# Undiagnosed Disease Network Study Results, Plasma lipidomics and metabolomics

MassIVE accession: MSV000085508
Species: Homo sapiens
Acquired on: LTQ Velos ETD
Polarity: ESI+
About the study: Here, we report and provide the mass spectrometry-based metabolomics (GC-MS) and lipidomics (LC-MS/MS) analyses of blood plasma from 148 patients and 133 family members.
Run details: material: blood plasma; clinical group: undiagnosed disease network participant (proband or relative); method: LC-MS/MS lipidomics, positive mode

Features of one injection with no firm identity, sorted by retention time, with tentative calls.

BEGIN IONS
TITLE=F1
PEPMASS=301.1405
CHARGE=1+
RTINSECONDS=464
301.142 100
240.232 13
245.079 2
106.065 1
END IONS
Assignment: Best ion formula, uncertain: C16H22NaO4+.

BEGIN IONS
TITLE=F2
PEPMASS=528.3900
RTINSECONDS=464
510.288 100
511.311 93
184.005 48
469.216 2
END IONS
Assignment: Best ion formula, uncertain: C29H54NO7+. A better scan would help confirm this. Some main peaks are unassigned, so the spectrum may be mixed.

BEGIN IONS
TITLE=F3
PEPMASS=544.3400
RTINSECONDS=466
485.265 100 C25H42O7P+ loss of C3H9N
104.107 45 C5H14NO+
544.338 21 precursor
146.982 4
339.290 2
END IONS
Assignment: Probably LPC 20:4, C28H50NO7P, as [M+H]+.

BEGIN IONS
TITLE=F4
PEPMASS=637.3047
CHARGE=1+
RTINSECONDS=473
581.244 100 C29H43O8P2+ loss of C4H8
525.181 36 C25H35O8P2+
393.087 17 C15H23O8P2+
637.307 14 precursor
337.024 7 C11H15O8P2+
469.118 4
END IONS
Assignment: Best ion formula, uncertain: C33H51O8P2+. This ion alone may not settle the call.

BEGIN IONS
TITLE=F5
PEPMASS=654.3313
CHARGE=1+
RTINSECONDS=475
581.244 100 C29H43O8P2+ loss of C4H11N
637.305 34 C33H51O8P2+ loss of NH3
525.178 23
469.108 6
197.103 5
598.265 5
206.767 4
387.682 4
595.188 4
END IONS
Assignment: Best ion formula, uncertain: C33H54NO8P2+.
Structure candidates for C33H50O8P2 [M+NH4]+, most likely first: CC(C)(C)c1ccc(OP2(=O)OCC3(CO2)COP(=O)(Oc2ccc(C(C)(C)C)cc2C(C)(C)C)OC3)c(C(C)(C)C)c1 (33%); other (67%)

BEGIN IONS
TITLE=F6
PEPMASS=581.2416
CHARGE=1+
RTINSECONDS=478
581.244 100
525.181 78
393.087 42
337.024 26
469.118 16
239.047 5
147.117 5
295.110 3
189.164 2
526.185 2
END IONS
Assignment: Candidate ion formulas, none certain: C29H43O8P2+ (96% of fragment height). Mass differences fit C4H8 to 525.181. By mass alone: 147.117 C11H15+.

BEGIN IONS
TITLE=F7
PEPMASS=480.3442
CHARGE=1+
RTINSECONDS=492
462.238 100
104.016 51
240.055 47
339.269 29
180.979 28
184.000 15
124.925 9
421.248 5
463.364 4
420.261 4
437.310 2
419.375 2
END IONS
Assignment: The ion is C24H51NO6P+. A better scan would help confirm this. Some main peaks are unassigned, so the spectrum may be mixed.

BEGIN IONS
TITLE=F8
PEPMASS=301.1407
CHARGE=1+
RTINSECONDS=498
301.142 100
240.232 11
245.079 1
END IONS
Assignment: Best ion formula, uncertain: C16H22NaO4+. This ion alone may not settle the call.

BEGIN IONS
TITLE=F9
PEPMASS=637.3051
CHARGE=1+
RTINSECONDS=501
581.243 100 C29H43O8P2+ loss of C4H8
525.181 34 C25H35O8P2+
393.087 16 C15H23O8P2+
637.307 14 precursor
337.024 6 C11H15O8P2+
469.119 4
END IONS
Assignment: Tentatively CC(C)(C)c1ccc(OP2(=O)OCC3(CO2)COP(=O)(Oc2ccc(C(C)(C)C)cc2C(C)(C)C)OC3)c(C(C)(C)C)c1 (C33H50O8P2, [M+H]+). A better scan would help confirm this.
Structure candidates for C33H50O8P2 [M+H]+, most likely first: CC(C)(C)c1ccc(OP2(=O)OCC3(CO2)COP(=O)(Oc2ccc(C(C)(C)C)cc2C(C)(C)C)OC3)c(C(C)(C)C)c1 (58%); other (42%)

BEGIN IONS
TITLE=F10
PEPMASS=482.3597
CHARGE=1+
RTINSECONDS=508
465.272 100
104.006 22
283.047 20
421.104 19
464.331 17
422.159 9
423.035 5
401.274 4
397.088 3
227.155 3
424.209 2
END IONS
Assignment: The ion is C24H53NO6P+. A better scan would help confirm this. Some main peaks are unassigned, so the spectrum may be mixed.

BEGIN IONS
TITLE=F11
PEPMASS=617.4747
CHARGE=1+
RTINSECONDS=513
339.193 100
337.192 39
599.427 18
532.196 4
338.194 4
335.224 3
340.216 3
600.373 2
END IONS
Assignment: Best ion formula, uncertain: C36H66NaO6+. A better scan would help confirm this.

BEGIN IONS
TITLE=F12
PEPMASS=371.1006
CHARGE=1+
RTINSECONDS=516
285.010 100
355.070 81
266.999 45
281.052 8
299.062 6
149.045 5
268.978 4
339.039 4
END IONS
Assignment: Reads as siloxane background ion. A better scan would help confirm this.

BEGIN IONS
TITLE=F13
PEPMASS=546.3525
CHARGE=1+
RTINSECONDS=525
146.982 100 C2H5NaO4P+
487.280 95 C23H45NaO7P+ loss of C3H9N
341.305 66 C21H41O3+
546.354 20 precursor
363.288 3
END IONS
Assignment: Probably LPC 18:0, C26H54NO7P, as [M+Na]+.

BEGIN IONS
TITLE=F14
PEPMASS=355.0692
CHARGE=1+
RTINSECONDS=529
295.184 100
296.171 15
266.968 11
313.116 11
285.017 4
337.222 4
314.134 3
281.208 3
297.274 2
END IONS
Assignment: Reads as siloxane background ion. A better scan would help confirm this.

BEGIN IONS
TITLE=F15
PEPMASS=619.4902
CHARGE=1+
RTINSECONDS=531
619.491 100 precursor
339.251 68 C18H36NaO4+
337.236 4 C18H34NaO4+
338.239 2
END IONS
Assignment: Best ion formula, uncertain: C36H68NaO6+.

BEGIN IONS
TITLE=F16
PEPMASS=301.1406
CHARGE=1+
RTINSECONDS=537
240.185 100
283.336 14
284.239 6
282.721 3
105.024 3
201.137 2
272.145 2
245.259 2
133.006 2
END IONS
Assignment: Best ion formula, uncertain: C16H22NaO4+. A better scan would help confirm this. Some main peaks are unassigned, so the spectrum may be mixed.

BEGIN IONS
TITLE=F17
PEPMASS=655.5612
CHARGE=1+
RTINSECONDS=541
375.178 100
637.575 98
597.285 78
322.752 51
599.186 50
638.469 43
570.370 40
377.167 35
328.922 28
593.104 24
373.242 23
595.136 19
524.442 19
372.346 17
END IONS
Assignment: Best ion formula, uncertain: C38H75N2O6+. A better scan would help confirm this.

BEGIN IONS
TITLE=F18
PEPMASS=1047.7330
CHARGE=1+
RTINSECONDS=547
524.372 100
184.074 88 C5H15NO4P+
104.107 50 C5H14NO+
506.361 16
525.375 13
258.111 3
125.000 3
341.306 2
507.364 2
END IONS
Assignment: The ion is C52H109N2O14P2+.

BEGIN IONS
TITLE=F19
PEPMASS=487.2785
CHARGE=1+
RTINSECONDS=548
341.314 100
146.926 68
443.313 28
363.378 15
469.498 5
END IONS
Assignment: Best ion formula, uncertain: C23H45NaO7P+. A better scan would help confirm this. Some main peaks are unassigned, so the spectrum may be mixed.

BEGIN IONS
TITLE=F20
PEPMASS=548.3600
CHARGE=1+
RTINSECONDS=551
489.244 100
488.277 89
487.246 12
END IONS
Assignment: Best ion formula, uncertain: C26H54NNaO7P+. What was isolated is the M+2 isotope of that ion.

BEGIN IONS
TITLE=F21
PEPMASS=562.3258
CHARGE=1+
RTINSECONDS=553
104.107 100 C5H14NO+
503.254 43 C23H45KO7P+ loss of C3H9N
562.325 16 precursor
447.218 4
543.478 4
506.292 3
405.372 2
END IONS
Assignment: A weak lead: LPC 18:0, C26H54NO7P, [M+K]+.

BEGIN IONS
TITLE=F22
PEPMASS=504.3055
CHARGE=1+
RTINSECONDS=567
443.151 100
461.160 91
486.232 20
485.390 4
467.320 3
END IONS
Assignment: The ion is C23H48NNaO7P+. A better scan would help confirm this. Some main peaks are unassigned, so the spectrum may be mixed.

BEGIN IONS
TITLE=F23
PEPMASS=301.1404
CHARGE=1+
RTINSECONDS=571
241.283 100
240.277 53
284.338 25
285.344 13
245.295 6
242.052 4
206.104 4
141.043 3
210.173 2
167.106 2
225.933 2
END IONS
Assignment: Best ion formula, uncertain: C16H22NaO4+. A better scan would help confirm this. Some main peaks are unassigned, so the spectrum may be mixed.

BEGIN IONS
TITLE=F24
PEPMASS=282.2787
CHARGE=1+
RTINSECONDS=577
282.279 100 precursor
247.242 32 C18H31+ loss of H2O + NH3
265.253 30 C18H33O+ loss of NH3
97.101 12 C7H13+
114.091 10 C6H12NO+
135.117 10 C10H15+
149.133 9 C11H17+
111.117 8 C8H15+
128.107 8 C7H14NO+
95.085 7 C7H11+
163.148 7
109.101 6 C8H13+
121.101 6 C9H13+
142.123 6 C8H16NO+
END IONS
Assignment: A weak lead: FA 18:1 amide, C18H35NO, [M+H]+.

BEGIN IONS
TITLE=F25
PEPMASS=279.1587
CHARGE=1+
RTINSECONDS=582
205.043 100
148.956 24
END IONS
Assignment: Best ion formula, uncertain: C16H23O4+. Some main peaks are unassigned, so the spectrum may be mixed.

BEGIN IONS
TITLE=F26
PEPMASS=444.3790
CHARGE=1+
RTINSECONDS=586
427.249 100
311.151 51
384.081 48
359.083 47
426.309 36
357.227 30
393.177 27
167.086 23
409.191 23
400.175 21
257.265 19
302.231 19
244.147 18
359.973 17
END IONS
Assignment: Best ion formula, uncertain: C24H50N3O4+. A better scan would help confirm this. Some main peaks are unassigned, so the spectrum may be mixed.

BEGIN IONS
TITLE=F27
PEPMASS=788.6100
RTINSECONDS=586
133.086 100 C6H13O3+
177.112 36 C8H17O4+
117.091 14 C6H13O2+
97.101 8 C7H13+
184.073 7
131.070 6 C6H11O3+
111.117 5 C8H15+
221.138 5 C10H21O5+
313.310 4 C20H41O2+
175.096 4
788.613 3 precursor
357.336 2
269.284 2
END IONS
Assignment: Tentatively CCCCCCCCCCCCCCCCOCCOCCOCCOCCOCCOCCOCCOCCOCCOCCOCCOCCO or a related isomer (C40H82O13, [M+NH4]+).
Structure candidates for C40H82O13 [M+NH4]+, most likely first: CCCCCCCCCCCCCCCCOCCOCCOCCOCCOCCOCCOCCOCCOCCOCCOCCOCCO (58%); CCCCCCCCC(CCCCCC)COCCOCCOCCOCCOCCOCCOCCOCCOCCOCCOCCOCCO (4%); other (38%)

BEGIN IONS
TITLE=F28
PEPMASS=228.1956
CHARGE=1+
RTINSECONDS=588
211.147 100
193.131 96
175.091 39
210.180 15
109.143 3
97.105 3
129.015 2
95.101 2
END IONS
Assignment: Best ion formula, uncertain: C13H26NO2+. A better scan would help confirm this. Some main peaks are unassigned, so the spectrum may be mixed.

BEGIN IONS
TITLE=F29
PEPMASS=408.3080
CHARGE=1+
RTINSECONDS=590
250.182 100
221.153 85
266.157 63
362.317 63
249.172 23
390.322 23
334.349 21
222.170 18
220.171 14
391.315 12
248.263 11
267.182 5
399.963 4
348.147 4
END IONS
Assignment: Best ion formula, uncertain: C22H43NNaO4+. This ion alone may not settle the call. Some main peaks are unassigned, so the spectrum may be mixed.
